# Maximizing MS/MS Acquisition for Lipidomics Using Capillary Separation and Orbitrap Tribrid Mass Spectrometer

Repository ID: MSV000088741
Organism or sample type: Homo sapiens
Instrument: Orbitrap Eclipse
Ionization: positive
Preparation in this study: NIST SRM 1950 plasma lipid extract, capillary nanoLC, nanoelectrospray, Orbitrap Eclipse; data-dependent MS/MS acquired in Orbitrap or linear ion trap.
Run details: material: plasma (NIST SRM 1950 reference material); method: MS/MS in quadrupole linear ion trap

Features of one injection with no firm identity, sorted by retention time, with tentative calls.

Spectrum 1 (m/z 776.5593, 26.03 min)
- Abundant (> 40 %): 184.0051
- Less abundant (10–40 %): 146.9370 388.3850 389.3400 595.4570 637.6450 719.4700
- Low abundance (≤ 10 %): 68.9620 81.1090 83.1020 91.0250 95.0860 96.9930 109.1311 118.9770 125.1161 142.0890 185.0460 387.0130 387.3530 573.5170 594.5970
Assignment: Best ion formula, uncertain: C45H79NO7P+. This scan alone may not settle the call. Much of the strong signal is not assigned to this ion.

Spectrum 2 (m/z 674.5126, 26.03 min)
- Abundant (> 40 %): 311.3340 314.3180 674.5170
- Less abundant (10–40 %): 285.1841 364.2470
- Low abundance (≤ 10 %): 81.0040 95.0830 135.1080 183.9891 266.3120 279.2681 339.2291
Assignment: Best ion formula, uncertain: C37H73NO7P+. (p = 0.52).
Peak formulas, by exact mass: 285.1841 C19H25O2+; 364.2470 C21H34NO4+; 674.5170 C37H73NO7P+ precursor

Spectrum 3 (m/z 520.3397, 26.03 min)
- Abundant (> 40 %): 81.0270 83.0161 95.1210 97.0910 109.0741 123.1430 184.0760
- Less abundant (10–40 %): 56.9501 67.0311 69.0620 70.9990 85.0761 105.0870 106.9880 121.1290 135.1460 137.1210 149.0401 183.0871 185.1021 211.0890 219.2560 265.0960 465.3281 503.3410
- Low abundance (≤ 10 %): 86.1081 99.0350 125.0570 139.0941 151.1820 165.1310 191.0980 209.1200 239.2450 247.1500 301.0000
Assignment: A weak lead: LPC 18:2, C26H50NO7P, [M+H]+. Much of the strong signal is not assigned to this ion.

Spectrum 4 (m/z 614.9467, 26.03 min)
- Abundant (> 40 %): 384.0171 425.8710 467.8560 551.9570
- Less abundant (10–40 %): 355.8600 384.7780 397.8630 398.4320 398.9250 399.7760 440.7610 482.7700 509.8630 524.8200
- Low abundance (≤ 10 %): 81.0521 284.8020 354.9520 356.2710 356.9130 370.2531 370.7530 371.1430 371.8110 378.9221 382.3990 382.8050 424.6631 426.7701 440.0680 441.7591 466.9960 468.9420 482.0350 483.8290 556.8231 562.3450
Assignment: Reads as inorganic or metal-containing ion. (p = 0.65)

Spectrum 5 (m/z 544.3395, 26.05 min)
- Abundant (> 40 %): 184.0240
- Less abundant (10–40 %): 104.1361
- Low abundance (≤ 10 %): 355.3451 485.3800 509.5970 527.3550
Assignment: Best ion formula, uncertain: C28H51NO7P+. This scan alone may not settle the call.

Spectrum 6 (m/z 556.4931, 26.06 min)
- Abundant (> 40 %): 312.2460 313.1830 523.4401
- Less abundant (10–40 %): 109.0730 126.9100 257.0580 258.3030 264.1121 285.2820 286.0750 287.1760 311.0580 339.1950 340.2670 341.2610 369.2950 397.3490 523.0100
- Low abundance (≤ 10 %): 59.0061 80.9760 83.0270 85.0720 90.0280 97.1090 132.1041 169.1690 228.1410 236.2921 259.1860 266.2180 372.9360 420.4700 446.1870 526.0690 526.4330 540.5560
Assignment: Ion formula C33H66NO5+; adduct and structure open. This scan alone may not settle the call. Much of the strong signal is not assigned to this ion.

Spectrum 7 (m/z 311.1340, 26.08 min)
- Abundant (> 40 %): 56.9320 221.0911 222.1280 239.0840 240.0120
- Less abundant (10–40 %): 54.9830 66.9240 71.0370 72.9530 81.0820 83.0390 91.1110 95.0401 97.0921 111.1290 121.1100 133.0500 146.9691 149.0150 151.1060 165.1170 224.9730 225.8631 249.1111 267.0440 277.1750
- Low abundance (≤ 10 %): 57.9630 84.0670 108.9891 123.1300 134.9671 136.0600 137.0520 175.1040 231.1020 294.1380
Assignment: Reads as siloxane background ion. This scan alone may not settle the call. (p = 0.93)

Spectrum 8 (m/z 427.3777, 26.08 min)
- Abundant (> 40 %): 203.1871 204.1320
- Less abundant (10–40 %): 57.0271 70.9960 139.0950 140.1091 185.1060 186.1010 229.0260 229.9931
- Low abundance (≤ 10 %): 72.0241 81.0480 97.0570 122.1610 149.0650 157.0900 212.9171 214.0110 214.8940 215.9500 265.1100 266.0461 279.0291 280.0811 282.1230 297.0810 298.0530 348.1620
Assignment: Ion formula C26H51O4+; adduct and structure open. This scan alone may not settle the call. Much of the strong signal is not assigned to this ion.

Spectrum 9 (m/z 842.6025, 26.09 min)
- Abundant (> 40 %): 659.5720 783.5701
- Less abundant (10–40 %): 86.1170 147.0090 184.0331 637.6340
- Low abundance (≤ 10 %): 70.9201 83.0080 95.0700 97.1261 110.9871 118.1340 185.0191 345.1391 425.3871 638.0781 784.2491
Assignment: Best ion formula, uncertain: C48H86NNaO7P+. This scan alone may not settle the call.

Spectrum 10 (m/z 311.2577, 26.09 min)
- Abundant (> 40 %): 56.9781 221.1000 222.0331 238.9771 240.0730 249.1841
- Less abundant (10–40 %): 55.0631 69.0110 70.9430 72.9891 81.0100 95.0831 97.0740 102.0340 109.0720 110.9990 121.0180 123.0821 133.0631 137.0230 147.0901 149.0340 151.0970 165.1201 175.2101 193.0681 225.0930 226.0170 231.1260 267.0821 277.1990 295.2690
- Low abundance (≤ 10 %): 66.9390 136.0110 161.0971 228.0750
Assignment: Not annotated.

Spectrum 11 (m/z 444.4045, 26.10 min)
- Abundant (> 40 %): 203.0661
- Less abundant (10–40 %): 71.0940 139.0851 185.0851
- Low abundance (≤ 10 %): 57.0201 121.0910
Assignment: Ion formula C26H54NO4+; adduct and structure open. This scan alone may not settle the call. Much of the strong signal is not assigned to this ion.

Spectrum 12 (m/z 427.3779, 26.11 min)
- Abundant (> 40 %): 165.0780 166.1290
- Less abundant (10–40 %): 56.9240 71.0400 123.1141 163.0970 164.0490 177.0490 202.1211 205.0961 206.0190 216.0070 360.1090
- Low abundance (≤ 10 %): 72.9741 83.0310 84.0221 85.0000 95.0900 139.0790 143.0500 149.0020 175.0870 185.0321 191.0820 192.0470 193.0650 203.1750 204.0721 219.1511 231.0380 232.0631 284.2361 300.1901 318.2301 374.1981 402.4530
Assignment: Best ion formula, uncertain: C26H51O4+. This scan alone may not settle the call. Much of the strong signal is not assigned to this ion.

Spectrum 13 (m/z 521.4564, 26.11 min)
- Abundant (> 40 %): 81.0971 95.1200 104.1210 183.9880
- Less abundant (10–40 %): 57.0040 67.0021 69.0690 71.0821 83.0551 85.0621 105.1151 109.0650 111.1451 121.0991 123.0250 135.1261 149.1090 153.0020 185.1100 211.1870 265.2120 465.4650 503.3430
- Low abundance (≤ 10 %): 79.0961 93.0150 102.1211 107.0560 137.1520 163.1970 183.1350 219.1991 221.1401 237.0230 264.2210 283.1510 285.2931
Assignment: Best ion formula, uncertain: C33H61O4+.

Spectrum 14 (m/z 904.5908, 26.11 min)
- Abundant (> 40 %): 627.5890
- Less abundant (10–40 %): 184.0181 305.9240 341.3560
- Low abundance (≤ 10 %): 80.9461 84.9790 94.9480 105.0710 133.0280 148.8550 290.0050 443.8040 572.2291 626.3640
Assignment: A weak lead: PI 38:4, C47H83O13P, [M+NH4]+. (p = 0.57).
Peak formulas, by exact mass: 133.0280 C8H5O2+; 290.0050 C9H9NO8P+; 627.5890 C39H79O5+

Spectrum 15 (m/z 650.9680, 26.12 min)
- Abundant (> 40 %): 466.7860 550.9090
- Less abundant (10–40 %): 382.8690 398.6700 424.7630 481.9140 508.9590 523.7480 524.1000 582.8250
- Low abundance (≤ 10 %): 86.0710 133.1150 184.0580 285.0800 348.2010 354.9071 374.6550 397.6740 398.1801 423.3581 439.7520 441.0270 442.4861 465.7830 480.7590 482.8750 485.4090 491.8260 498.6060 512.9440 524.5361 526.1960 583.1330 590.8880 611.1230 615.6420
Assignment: Reads as inorganic or metal-containing ion. (p = 0.65)
